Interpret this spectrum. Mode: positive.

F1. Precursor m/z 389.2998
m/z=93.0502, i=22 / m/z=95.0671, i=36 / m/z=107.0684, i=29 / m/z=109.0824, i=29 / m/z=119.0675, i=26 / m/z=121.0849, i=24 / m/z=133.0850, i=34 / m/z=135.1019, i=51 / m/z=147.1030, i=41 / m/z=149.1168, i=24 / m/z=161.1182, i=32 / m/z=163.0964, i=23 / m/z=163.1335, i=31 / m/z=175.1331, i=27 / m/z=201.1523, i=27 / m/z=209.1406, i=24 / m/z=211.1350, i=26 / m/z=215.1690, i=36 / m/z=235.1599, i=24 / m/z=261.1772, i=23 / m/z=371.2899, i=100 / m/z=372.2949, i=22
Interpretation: Losses from the precursor: H2O to 371.2899. Fragments with one fitting formula: 163.1335 C8H19O3+, 149.1168 C7H17O3+, 135.1019 C6H15O3+, 121.0849 C5H13O3+. No formula scored well. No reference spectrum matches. Retention time: 6.6 min.

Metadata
MS platform: maXis
Preparation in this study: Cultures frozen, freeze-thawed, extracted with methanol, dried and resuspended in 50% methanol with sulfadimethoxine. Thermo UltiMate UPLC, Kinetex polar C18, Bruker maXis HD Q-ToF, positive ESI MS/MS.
Time: 72 h anaerobic incubation
Run type: medium control
Extract: methanol
Strain: Propionibacterium acnes HL002PA1
Method: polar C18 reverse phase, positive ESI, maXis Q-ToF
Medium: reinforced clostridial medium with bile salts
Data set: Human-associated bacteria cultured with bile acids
